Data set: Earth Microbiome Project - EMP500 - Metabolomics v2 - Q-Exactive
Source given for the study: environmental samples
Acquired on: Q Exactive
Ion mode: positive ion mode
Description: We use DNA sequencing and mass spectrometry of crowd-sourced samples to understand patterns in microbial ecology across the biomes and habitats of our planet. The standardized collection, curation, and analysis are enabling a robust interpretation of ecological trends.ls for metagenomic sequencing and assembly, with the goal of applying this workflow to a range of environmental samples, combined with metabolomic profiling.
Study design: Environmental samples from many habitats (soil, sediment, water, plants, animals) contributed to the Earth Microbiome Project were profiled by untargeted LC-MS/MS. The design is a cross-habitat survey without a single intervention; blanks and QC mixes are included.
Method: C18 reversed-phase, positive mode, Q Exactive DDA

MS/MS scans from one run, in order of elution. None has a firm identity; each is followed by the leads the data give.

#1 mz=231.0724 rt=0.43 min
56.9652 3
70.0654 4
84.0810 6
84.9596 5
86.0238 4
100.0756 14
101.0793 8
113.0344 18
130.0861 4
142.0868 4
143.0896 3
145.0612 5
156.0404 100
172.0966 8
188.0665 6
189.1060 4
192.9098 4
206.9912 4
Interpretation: Ion formula probably C7H11N4O5+. This spectrum alone may not be enough to confirm it. (p = 0.82).
Assigned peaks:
70.0654 C4H8N+ (C3H3N3O5 lost)
84.0810 C5H10N+ (C2HN3O5 lost)
100.0756 C5H10NO+ (C2HN3O4 lost)
113.0344 C4H5N2O2+ (C3H6N2O3 lost)
145.0612 C5H9N2O3+ (C2H2N2O2 lost)
156.0404 C5H6N3O3+ (C2H5NO2 lost)
188.0665 C6H10N3O4+ (HNCO lost)
Possible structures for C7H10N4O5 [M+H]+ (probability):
4,5-dimethoxy-7,9-dihydro-3H-purine-2,6,8-trione, COC12NC(=O)NC(=O)C1(OC)NC(=O)N2 19%
COC1(C(=O)NC(N)=O)NC(=O)N(C)C1=O 3%
none of these 78%

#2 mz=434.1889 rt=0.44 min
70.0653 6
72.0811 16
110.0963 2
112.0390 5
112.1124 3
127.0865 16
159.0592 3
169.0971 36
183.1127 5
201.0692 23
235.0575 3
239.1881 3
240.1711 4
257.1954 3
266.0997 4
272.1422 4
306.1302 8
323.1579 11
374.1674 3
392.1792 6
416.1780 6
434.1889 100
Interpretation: C17H32N5O4S2+; most likely C17H31N5O4S2 as [M+H]+. No structure assigned. Class: Carboxylic acids and derivatives. (p = 0.85).
Assigned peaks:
70.0653 C4H8N+
72.0811 C4H10N+
110.0963 C7H12N+
112.0390 C5H6NO2+
112.1124 C7H14N+
127.0865 C6H11N2O+
159.0592 C6H11N2OS+
169.0971 C8H13N2O2+
183.1127 C9H15N2O2+
240.1711 C12H22N3O2+ (C5H10N2O2S2 lost)
266.0997 C9H20N3O2S2+ (C8H12N2O2 lost)
272.1422 C12H22N3O2S+ (C5H10N2O2S lost)
306.1302 C12H24N3O2S2+ (C5H8N2O2 lost)
323.1579 C12H27N4O2S2+ (C5H5NO2 lost)
374.1674 C15H28N5O2S2+ (C2H4O2 lost)
392.1792 C15H30N5O3S2+ (C2H2O lost)
416.1780 C17H30N5O3S2+ (H2O lost)
434.1889 C17H32N5O4S2+ (precursor)

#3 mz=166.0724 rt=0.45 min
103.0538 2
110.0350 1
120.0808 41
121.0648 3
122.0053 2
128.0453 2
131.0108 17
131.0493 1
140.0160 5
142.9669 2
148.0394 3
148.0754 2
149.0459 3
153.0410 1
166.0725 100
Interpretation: Ion formula probably C6H8N5O+.

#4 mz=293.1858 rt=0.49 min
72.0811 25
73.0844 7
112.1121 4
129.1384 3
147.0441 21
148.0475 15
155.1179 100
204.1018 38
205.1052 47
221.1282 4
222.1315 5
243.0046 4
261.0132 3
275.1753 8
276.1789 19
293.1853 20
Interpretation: C16H25N2O3+; most likely C16H24N2O3 as [M+H]+. No structure assigned. (p = 0.85).
Assigned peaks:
72.0811 C4H10N+
147.0441 C9H7O2+ (C7H18N2O lost)
155.1179 C8H15N2O+ (C8H10O2 lost)
204.1018 C12H14NO2+ (C4H11NO lost)
275.1753 C16H23N2O2+ (H2O lost)
293.1853 C16H25N2O3+ (precursor)

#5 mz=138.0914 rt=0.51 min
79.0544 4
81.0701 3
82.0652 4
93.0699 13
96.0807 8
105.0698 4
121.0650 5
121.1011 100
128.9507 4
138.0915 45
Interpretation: The ion is C8H12NO+.

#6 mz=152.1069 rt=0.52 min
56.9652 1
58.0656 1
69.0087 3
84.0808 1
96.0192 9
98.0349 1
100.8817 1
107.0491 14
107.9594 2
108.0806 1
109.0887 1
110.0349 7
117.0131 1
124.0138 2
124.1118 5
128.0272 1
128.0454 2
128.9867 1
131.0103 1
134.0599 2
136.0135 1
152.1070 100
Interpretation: C9H14NO+; most likely C9H13NO as [M+H]+. No structure assigned.

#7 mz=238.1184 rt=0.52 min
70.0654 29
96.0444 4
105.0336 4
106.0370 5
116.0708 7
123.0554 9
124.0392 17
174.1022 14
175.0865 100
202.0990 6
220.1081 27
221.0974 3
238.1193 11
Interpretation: Tentatively 2-amino-5-(pyridine-2-carbonylamino)pentanoic acid, NC(CCCNC(=O)c1ccccn1)C(=O)O or a related isomer (C11H15N3O3, [M+H]+). Class: Carboxylic acids and derivatives. (p = 0.51).
Assigned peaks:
70.0654 C4H8N+ (C7H8N2O3 lost)
116.0708 C5H10NO2+ (C6H6N2O lost)
123.0554 C6H7N2O+ (C5H9NO2 lost)
124.0392 C6H6NO2+ (C5H10N2O lost)
174.1022 C10H12N3+ (CH2O2 + H2O lost)
175.0865 C10H11N2O+ (CH5NO2 lost)
220.1081 C11H14N3O2+ (H2O lost)
238.1193 C11H16N3O3+ (precursor)
Possible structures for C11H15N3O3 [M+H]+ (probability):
2-amino-5-(pyridine-2-carbonylamino)pentanoic acid, NC(CCCNC(=O)c1ccccn1)C(=O)O 32%
NCCCC(NC(=O)c1ccccn1)C(=O)O (in silico) 6%
none of these 62%

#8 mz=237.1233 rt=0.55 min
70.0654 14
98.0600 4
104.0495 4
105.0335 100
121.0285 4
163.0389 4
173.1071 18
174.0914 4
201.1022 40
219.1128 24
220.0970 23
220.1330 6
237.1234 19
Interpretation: [M+H]+ of C12H16N2O3, probably 5-amino-2-benzamidopentanoic acid, NCCCC(NC(=O)c1ccccc1)C(=O)O. (p = 0.71).
Assigned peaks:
70.0654 C4H8N+ (C8H9NO3 lost)
104.0495 C7H6N+ (C5H11NO3 lost)
105.0335 C7H5O+ benzoyl
173.1071 C11H13N2+ (CH2O2 + H2O lost)
201.1022 C12H13N2O+ (2 H2O lost)
219.1128 C12H15N2O2+ (H2O lost)
220.0970 C12H14NO3+ (NH3 lost)
237.1234 C12H17N2O3+ (precursor)
Possible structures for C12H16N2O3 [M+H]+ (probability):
5-amino-2-benzamidopentanoic acid, NCCCC(NC(=O)c1ccccc1)C(=O)O 71%
none of these 29%
